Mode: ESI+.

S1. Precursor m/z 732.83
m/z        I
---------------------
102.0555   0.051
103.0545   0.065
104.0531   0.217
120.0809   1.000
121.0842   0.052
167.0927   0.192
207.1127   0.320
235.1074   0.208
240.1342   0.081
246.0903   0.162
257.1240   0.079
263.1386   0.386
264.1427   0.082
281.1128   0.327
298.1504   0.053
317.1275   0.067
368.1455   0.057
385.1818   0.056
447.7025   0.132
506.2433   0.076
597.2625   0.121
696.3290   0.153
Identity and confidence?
By mass alone: 120.0809 C8H10N+, 103.0545 C8H7+, 102.0555 C4H8NO2+. Formula: undetermined. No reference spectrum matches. Observed at 7.4 min.

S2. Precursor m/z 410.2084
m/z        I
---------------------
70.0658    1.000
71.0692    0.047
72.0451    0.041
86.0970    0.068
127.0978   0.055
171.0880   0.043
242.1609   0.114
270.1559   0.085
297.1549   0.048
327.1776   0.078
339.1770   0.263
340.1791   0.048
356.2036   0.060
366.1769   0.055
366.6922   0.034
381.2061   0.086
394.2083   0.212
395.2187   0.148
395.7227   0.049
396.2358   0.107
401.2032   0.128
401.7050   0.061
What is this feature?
By mass alone: 127.0978 C5H11N4+, 86.0970 C5H12N+, 70.0658 C4H8N+. Formula: undetermined. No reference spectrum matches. Observed at 7.4 min.

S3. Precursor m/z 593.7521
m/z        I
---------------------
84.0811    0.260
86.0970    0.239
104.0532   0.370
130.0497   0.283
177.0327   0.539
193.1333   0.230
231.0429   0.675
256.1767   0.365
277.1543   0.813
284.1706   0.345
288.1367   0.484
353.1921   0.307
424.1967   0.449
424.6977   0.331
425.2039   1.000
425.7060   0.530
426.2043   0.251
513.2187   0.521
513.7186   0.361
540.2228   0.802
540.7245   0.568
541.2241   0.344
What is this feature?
By mass alone: 130.0497 C5H8NO3+, 86.0970 C5H12N+, 84.0811 C5H10N+. Formula: undetermined. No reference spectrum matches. Observed at 7.5 min.

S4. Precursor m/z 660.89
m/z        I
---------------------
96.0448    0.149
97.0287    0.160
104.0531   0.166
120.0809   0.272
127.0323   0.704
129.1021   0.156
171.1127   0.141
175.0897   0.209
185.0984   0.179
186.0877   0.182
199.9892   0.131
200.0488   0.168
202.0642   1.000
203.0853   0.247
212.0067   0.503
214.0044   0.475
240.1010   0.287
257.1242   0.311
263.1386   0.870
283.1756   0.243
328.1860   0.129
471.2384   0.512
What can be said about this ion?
By mass alone: 120.0809 C8H10N+, 97.0287 C5H5O2+, 96.0448 C5H6NO+. Formula: undetermined. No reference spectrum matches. Observed at 7.4 min.

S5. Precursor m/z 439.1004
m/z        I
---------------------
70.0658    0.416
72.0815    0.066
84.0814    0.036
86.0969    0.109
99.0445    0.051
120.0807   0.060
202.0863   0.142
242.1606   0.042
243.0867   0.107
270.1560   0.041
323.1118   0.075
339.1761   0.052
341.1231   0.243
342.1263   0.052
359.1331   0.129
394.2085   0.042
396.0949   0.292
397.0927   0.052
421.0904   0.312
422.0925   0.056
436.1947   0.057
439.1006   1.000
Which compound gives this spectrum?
By mass alone: 120.0807 C8H10N+, 99.0445 C5H7O2+, 86.0969 C5H12N+, 84.0814 C5H10N+, 72.0815 C4H10N+, 70.0658 C4H8N+. Formula: undetermined. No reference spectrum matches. Observed at 7.4 min.

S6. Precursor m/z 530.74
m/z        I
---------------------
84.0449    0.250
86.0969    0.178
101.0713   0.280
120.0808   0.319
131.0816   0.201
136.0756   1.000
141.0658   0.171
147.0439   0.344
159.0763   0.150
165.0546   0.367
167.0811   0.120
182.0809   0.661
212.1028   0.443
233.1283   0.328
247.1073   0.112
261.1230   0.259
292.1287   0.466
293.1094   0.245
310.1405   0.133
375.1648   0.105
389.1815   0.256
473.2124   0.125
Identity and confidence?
By mass alone: 159.0763 C6H11N2O3+, 141.0658 C6H9N2O2+, 131.0816 C5H11N2O2+, 120.0808 C8H10N+, 101.0713 C4H9N2O+, 86.0969 C5H12N+, 84.0449 C4H6NO+. Formula: undetermined. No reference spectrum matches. Observed at 7.5 min.

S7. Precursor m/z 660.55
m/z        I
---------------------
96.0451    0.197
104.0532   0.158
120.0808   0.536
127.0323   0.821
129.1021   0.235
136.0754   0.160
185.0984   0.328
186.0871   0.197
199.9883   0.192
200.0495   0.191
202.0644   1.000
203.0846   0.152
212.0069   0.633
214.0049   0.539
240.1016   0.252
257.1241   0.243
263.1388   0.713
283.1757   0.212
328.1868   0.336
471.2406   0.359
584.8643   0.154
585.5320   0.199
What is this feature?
By mass alone: 120.0808 C8H10N+, 96.0451 C5H6NO+. Formula: undetermined. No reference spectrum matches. Observed at 7.4 min.

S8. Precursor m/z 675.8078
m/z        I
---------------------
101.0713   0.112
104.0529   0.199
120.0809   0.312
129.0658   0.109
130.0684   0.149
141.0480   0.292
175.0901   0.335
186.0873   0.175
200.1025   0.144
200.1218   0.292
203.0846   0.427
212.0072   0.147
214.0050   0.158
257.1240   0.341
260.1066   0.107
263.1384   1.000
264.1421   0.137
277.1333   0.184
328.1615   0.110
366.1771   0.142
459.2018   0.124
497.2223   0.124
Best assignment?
By mass alone: 129.0658 C5H9N2O2+, 120.0809 C8H10N+, 101.0713 C4H9N2O+. Formula: undetermined. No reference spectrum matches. Observed at 7.4 min.

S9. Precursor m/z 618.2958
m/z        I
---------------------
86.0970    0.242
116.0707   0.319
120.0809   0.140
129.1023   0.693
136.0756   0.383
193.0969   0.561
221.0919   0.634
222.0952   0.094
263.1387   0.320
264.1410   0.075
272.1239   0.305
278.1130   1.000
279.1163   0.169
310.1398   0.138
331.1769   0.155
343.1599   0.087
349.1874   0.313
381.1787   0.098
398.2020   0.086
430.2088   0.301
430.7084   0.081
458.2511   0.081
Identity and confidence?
By mass alone: 129.1023 C6H13N2O+, 120.0809 C8H10N+, 116.0707 C5H10NO2+, 86.0970 C5H12N+. Formula: undetermined. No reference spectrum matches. Observed at 7.5 min.

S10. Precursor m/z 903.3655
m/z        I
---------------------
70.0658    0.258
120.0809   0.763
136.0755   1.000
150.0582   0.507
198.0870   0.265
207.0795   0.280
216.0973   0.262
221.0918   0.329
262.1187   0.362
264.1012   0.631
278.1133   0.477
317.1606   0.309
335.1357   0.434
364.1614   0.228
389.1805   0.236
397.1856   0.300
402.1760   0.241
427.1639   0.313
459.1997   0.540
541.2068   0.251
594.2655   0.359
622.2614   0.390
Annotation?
By mass alone: 120.0809 C8H10N+, 70.0658 C4H8N+. Formula: undetermined. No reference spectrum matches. Observed at 7.4 min.

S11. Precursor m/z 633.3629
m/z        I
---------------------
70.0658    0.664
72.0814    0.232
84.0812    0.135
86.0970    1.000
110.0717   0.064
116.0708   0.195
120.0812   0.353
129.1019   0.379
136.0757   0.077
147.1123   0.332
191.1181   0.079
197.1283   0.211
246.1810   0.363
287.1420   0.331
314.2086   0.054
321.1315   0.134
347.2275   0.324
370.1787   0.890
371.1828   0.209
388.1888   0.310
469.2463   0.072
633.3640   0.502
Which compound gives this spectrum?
By mass alone: 120.0812 C8H10N+, 116.0708 C5H10NO2+, 110.0717 C5H8N3+, 86.0970 C5H12N+, 84.0812 C5H10N+, 72.0814 C4H10N+, 70.0658 C4H8N+. Formula: undetermined. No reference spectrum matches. Observed at 7.4 min.

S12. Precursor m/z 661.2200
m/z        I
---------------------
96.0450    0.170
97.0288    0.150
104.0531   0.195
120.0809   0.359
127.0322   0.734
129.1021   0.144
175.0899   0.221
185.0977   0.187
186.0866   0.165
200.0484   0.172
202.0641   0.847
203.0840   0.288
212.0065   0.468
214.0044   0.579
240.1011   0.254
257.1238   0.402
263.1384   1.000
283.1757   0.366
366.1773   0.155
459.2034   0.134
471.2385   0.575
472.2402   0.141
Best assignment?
By mass alone: 120.0809 C8H10N+, 97.0288 C5H5O2+, 96.0450 C5H6NO+. Formula: undetermined. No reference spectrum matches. Observed at 7.4 min.

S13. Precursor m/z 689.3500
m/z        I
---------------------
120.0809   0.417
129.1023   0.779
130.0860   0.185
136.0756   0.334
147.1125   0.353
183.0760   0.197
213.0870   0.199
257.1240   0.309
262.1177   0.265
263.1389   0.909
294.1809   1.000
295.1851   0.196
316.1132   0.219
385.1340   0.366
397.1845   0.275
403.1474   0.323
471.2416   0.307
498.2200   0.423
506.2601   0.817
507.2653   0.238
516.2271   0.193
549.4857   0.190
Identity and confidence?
By mass alone: 129.1023 C6H13N2O+, 120.0809 C8H10N+. Formula: undetermined. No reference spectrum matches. Observed at 7.4 min.

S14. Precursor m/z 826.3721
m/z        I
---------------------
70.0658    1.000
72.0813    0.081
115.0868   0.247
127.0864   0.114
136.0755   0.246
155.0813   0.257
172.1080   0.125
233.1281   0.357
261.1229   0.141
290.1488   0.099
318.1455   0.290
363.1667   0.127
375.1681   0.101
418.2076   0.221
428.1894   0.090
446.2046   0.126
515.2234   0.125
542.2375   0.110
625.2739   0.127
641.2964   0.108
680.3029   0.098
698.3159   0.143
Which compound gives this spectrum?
By mass alone: 172.1080 C7H14N3O2+, 115.0868 C5H11N2O+, 72.0813 C4H10N+, 70.0658 C4H8N+. Formula: undetermined. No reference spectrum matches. Observed at 7.3 min.

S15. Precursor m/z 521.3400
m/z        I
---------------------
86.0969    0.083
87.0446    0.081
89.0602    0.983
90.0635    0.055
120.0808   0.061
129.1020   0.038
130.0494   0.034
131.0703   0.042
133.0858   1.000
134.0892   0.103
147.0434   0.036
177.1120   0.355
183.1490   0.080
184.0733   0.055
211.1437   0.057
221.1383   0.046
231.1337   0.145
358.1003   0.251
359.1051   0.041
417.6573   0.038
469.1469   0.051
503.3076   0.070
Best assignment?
By mass alone: 120.0808 C8H10N+, 89.0602 C4H9O2+, 87.0446 C4H7O2+, 86.0969 C5H12N+. Formula: undetermined. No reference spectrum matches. Observed at 7.5 min.

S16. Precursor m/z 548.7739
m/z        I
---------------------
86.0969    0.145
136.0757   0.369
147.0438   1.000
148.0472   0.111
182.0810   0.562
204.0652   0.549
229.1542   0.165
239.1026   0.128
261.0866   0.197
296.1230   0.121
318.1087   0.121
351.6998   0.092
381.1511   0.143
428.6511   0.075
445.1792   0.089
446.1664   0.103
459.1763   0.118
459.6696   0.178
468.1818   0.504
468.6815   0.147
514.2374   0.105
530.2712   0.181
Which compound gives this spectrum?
By mass alone: 86.0969 C5H12N+. Formula: undetermined. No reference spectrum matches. Observed at 7.5 min.

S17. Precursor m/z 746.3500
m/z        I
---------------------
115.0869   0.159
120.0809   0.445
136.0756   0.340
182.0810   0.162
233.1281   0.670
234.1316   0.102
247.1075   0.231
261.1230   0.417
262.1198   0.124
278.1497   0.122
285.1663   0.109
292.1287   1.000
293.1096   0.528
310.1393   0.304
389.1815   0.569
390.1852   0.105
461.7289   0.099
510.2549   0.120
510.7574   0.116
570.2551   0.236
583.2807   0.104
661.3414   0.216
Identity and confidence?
By mass alone: 120.0809 C8H10N+, 115.0869 C5H11N2O+. Formula: undetermined. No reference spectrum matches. Observed at 7.4 min.

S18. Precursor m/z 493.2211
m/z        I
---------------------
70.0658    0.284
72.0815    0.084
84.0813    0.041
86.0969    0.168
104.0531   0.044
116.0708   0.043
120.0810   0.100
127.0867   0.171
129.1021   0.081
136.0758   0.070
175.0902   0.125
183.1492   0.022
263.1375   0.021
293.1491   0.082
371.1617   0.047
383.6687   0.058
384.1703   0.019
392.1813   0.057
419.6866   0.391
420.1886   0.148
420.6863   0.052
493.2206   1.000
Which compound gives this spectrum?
By mass alone: 136.0758 C8H10NO+, 127.0867 C6H11N2O+, 120.0810 C8H10N+, 116.0708 C5H10NO2+, 86.0969 C5H12N+, 84.0813 C5H10N+, 72.0815 C4H10N+, 70.0658 C4H8N+. Formula: undetermined. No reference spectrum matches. Observed at 7.3 min.

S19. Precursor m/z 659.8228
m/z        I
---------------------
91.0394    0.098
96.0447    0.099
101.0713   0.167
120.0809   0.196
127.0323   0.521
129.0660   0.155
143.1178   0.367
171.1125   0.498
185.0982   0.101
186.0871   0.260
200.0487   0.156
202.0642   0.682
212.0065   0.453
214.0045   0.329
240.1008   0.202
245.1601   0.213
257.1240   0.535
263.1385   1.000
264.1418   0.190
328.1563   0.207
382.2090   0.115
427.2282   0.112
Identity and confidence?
By mass alone: 129.0660 C5H9N2O2+, 120.0809 C8H10N+, 101.0713 C4H9N2O+, 96.0447 C5H6NO+, 91.0394 C3H7O3+. Formula: undetermined. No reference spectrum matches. Observed at 7.3 min.

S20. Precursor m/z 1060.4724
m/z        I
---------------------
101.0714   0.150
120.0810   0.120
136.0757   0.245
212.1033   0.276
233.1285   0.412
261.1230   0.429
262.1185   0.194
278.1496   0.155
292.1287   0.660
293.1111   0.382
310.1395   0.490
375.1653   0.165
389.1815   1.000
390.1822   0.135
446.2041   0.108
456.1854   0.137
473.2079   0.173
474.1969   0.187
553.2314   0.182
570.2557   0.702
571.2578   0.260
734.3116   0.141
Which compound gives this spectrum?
By mass alone: 120.0810 C8H10N+, 101.0714 C4H9N2O+. Formula: undetermined. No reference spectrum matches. Observed at 7.5 min.

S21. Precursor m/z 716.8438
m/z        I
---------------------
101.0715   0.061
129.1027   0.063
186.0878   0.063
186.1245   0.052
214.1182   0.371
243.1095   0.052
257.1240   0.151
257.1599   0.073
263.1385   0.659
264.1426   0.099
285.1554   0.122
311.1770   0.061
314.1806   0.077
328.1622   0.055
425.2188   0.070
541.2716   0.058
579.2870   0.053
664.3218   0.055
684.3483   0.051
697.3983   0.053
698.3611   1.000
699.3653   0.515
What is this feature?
By mass alone: 129.1027 C6H13N2O+, 101.0715 C4H9N2O+. Formula: undetermined. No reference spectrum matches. Observed at 7.4 min.

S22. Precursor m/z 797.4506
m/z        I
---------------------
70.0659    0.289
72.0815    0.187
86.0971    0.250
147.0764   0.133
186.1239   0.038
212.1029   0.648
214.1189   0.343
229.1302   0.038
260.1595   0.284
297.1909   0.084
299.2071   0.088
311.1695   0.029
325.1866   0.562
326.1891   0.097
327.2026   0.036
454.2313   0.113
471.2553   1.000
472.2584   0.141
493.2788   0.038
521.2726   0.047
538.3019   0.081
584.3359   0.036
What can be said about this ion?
By mass alone: 147.0764 C5H11N2O3+, 86.0971 C5H12N+, 72.0815 C4H10N+, 70.0659 C4H8N+. Formula: undetermined. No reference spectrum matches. Observed at 7.4 min.

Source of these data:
Species: Theonella swinhoei
Instrument: Q Exactive
Study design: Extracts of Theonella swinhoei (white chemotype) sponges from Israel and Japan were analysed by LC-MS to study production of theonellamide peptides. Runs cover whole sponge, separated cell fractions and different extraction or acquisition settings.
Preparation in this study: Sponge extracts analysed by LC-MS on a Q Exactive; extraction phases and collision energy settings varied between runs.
Sample: material: sponge tissue
Data set: Theonella swinhoei (white chemotype)
